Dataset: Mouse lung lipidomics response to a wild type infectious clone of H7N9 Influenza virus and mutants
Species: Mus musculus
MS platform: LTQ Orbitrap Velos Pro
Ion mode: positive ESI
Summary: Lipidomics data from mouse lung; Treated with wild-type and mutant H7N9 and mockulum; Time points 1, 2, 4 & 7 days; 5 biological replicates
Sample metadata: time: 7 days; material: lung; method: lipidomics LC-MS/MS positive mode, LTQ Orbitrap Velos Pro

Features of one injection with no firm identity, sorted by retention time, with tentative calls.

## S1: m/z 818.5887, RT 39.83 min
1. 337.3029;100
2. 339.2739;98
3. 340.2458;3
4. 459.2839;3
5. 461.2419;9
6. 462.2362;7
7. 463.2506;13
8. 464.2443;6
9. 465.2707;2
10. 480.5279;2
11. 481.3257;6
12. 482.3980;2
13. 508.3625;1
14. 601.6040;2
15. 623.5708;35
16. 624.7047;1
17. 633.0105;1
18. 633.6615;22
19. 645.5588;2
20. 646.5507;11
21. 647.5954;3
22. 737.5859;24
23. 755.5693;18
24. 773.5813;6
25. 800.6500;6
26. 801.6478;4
Best ion formula, uncertain: C44H85NO10P+.

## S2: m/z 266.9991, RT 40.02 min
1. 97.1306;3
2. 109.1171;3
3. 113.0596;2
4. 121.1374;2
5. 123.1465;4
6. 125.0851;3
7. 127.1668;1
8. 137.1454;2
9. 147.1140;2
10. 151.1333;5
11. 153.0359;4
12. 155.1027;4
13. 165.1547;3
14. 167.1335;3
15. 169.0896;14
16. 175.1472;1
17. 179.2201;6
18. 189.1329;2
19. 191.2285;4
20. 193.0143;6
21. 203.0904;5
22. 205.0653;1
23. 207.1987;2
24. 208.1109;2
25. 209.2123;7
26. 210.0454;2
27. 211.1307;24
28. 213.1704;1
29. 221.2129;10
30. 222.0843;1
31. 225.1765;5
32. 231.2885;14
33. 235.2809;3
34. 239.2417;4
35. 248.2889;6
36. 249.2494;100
Likely inorganic or metal-containing ion. This scan alone may not settle the call. Estimated probability 0.78.

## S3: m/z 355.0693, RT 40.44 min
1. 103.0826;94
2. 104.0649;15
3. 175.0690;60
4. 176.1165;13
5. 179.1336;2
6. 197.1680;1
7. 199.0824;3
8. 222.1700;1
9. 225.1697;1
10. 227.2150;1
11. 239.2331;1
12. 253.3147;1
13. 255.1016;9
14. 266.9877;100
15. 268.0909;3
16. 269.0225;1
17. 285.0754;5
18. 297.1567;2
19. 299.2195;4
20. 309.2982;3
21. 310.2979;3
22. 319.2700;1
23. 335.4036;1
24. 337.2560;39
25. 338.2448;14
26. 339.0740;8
Likely siloxane background ion. This scan alone may not settle the call. Estimated probability 0.93.

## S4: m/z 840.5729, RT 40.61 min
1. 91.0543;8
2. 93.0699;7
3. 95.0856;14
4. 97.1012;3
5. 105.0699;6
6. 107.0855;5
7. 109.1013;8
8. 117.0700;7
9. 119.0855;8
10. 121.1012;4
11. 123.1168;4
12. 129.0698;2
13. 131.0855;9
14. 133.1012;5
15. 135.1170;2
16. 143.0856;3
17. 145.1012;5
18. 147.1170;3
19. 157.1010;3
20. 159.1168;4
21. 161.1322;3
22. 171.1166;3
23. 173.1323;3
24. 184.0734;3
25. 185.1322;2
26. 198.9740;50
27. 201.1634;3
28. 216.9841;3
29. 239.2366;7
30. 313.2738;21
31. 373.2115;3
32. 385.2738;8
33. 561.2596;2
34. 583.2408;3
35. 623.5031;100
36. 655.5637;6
Best ion formula, uncertain: C46H83NO10P+. Estimated probability 0.66.
Fragment ions: m/z 655.5637 C43H75O4+; m/z 385.2738 C25H37O3+; m/z 313.2738 C19H37O3+; m/z 239.2366 C16H31O+; m/z 145.1012 C11H13+; m/z 133.1012 C10H13+; m/z 131.0855 C10H11+; m/z 123.1168 C9H15+; m/z 121.1012 C9H13+; m/z 119.0855 C9H11+; m/z 117.0700 C9H9+; m/z 109.1013 C8H13+; m/z 107.0855 C8H11+; m/z 105.0699 C8H9+; m/z 95.0856 C7H11+; m/z 93.0699 C7H9+; m/z 91.0543 C7H7+

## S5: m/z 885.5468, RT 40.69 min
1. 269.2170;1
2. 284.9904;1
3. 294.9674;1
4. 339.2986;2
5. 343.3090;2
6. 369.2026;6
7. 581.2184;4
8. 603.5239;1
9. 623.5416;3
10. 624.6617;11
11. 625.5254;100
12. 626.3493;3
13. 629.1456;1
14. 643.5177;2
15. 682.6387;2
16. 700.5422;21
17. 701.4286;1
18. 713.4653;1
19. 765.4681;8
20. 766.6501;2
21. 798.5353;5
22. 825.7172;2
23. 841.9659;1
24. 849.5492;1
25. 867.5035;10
Best ion formula, uncertain: C47H82O13P+.

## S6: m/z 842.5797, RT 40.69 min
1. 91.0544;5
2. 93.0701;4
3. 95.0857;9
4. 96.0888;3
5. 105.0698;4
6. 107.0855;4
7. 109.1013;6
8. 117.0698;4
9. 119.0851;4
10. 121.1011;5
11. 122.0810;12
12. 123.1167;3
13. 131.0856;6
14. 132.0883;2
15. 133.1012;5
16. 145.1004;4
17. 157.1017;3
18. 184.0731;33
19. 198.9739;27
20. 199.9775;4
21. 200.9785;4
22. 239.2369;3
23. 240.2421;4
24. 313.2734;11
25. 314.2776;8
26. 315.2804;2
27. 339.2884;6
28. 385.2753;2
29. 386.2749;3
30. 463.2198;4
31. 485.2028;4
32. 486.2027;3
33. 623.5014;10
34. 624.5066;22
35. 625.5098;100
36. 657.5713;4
By mass alone: 131.0856 C10H11+, 122.0810 C4H12NO3+, 109.1013 C8H13+, 95.0857 C7H11+, 91.0544 C7H7+. No formula scored well. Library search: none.

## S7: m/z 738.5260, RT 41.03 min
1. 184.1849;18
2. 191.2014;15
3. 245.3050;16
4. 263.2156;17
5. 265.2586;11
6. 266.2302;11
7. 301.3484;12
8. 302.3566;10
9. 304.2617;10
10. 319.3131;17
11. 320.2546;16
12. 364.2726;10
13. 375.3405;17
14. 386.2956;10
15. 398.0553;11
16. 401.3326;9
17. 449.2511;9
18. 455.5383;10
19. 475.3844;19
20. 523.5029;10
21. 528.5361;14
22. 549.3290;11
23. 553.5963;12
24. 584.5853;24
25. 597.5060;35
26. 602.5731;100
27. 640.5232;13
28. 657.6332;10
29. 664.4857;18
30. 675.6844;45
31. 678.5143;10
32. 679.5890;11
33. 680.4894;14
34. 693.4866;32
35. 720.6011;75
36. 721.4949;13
Best ion formula, uncertain: C38H77NO10P+.

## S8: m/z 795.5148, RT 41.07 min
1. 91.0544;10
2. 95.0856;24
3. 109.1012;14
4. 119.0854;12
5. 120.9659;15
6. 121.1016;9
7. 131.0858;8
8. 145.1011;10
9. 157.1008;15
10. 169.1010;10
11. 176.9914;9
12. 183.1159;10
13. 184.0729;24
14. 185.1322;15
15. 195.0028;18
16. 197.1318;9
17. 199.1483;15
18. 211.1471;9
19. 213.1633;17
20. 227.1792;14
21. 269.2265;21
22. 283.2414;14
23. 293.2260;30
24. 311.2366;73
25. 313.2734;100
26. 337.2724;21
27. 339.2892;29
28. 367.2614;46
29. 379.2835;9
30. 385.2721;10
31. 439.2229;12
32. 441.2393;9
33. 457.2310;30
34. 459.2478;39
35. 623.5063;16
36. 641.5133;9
Ion C44H76O10P+, likely [M+H-H2O]+ of C44H77O11P; structure open. Likely class: Glycerophospholipids. Estimated probability 0.94.
Fragment ions: m/z 441.2393 C23H38O6P+; m/z 439.2229 C23H36O6P+; m/z 379.2835 C23H39O4+; m/z 339.2892 C21H39O3+; m/z 337.2724 C21H37O3+; m/z 313.2734 C19H37O3+; m/z 311.2366 C22H31O+; m/z 293.2260 C22H29+; m/z 283.2414 C21H31+; m/z 269.2265 C20H29+; m/z 227.1792 C17H23+; m/z 213.1633 C16H21+; m/z 211.1471 C16H19+; m/z 199.1483 C15H19+; m/z 197.1318 C15H17+; m/z 185.1322 C14H17+; m/z 184.0729 C9H12O4+•; m/z 183.1159 C14H15+; m/z 169.1010 C13H13+; m/z 157.1008 C12H13+; m/z 145.1011 C11H13+; m/z 131.0858 C10H11+; m/z 121.1016 C9H13+; m/z 119.0854 C9H11+; m/z 109.1012 C8H13+; m/z 95.0856 C7H11+; m/z 91.0544 C7H7+

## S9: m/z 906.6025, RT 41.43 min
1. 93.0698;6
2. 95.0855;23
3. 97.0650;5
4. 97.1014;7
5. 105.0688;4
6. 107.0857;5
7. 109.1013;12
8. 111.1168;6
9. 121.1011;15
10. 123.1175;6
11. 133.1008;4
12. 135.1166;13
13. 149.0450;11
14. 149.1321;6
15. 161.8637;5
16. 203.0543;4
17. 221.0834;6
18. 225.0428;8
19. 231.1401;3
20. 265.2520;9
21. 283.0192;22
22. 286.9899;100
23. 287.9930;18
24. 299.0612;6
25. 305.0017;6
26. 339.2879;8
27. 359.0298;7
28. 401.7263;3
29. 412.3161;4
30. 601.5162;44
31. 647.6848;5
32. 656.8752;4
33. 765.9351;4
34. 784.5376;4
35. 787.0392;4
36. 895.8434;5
By mass alone: 149.1321 C11H17+, 135.1166 C10H15+, 121.1011 C9H13+, 111.1168 C8H15+, 109.1013 C8H13+, 107.0857 C8H11+, 97.1014 C7H13+, 95.0855 C7H11+, 93.0698 C7H9+. No formula scored well. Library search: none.

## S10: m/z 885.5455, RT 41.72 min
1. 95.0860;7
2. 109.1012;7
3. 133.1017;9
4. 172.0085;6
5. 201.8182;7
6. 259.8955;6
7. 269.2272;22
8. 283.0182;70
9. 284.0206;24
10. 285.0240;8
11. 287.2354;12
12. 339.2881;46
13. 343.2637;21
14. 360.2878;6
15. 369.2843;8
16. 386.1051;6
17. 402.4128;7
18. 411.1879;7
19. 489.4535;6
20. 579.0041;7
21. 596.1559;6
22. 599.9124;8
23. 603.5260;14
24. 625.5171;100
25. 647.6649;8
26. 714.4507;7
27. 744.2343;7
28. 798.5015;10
Best ion formula, uncertain: C47H82O13P+. Estimated probability 0.67.
Fragment ions: m/z 343.2637 C23H35O2+; m/z 339.2881 C21H39O3+; m/z 269.2272 C20H29+; m/z 133.1017 C10H13+; m/z 109.1012 C8H13+; m/z 95.0860 C7H11+

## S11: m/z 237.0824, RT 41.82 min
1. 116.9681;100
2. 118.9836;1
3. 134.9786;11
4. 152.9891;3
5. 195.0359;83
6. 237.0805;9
Reads as calcium adduct ion (CaC8H21O3S+). Estimated probability 0.93.

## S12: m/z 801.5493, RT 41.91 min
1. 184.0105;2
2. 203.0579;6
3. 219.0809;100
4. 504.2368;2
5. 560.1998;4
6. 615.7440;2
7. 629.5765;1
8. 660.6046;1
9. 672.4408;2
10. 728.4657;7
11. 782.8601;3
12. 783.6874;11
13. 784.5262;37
Best ion formula, uncertain: C48H73N4O6+. Another ion of the same compound would help confirm this. Estimated probability 0.70.
Fragment ions: m/z 784.5262 C48H70N3O6+ (loss of NH3); m/z 728.4657 C44H62N3O6+ (loss of C4H11N); m/z 219.0809 C16H11O+

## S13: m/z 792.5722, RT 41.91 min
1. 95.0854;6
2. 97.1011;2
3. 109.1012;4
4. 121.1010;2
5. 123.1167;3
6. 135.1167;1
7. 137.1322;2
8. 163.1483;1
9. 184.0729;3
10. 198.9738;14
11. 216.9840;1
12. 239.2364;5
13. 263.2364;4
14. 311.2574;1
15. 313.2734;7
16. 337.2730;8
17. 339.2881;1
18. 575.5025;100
Best ion formula, uncertain: C42H83NO10P+.
Fragment ions: m/z 575.5025 C37H67O4+; m/z 337.2730 C21H37O3+; m/z 313.2734 C19H37O3+; m/z 263.2364 C18H31O+; m/z 239.2364 C16H31O+; m/z 95.0854 C7H11+

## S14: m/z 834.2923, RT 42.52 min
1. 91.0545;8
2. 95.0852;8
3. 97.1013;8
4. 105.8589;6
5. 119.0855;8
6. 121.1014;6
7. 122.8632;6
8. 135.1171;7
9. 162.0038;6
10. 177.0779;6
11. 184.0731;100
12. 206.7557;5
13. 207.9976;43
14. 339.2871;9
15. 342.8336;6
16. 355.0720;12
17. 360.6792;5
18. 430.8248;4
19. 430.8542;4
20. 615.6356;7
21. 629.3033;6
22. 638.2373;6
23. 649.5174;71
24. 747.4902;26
By mass alone: 135.1171 C10H15+, 121.1014 C9H13+, 119.0855 C9H11+, 97.1013 C7H13+, 95.0852 C7H11+, 91.0545 C7H7+. No formula scored well. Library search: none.

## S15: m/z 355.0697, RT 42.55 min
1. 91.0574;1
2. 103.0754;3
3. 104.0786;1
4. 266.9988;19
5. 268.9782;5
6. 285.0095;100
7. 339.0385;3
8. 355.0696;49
Likely siloxane background ion. Estimated probability 0.95.

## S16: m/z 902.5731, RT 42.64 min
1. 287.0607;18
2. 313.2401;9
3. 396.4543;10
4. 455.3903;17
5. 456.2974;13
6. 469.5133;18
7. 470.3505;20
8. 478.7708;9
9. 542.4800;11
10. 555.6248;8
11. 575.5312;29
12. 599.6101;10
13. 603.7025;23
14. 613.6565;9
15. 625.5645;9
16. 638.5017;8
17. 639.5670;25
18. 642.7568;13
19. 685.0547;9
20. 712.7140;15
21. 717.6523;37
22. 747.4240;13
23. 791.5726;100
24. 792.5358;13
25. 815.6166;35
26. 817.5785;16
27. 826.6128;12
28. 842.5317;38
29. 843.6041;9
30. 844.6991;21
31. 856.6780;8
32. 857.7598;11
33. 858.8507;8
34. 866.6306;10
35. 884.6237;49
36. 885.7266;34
Best ion formula, uncertain: C47H85NO13P+.
